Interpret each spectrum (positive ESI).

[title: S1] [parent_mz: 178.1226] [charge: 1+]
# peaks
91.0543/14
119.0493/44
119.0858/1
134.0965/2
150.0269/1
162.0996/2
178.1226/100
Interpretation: By mass alone: 134.0965 C9H12N+, 91.0543 C7H7+. Observed at 9.7 min.

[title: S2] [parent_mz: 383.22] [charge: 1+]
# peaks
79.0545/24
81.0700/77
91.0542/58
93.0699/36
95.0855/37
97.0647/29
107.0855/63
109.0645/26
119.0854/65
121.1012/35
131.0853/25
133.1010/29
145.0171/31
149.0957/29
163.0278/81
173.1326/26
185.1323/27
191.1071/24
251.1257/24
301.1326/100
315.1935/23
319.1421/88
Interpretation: By mass alone: 173.1326 C13H17+, 133.1010 C10H13+, 131.0853 C10H11+, 121.1012 C9H13+, 119.0854 C9H11+, 107.0855 C8H11+, 97.0647 C6H9O+, 95.0855 C7H11+, 93.0699 C7H9+, 91.0542 C7H7+, 81.0700 C6H9+, 79.0545 C6H7+. Observed at 9.6 min.

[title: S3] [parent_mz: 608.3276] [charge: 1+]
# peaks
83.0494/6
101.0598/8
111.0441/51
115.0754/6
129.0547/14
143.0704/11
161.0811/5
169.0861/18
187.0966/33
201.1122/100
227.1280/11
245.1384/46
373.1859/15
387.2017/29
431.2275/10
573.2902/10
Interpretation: By mass alone: 143.0704 C7H11O3+, 129.0547 C6H9O3+, 115.0754 C6H11O2+, 111.0441 C6H7O2+, 101.0598 C5H9O2+, 83.0494 C5H7O+. Observed at 9.6 min.

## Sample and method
Source given for the study: environmental samples
MS platform: Q Exactive
Material: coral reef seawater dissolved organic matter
Setting: coral reef
Extract: PPL solid phase extraction
Project: Coral Reef DOM - HRAMP
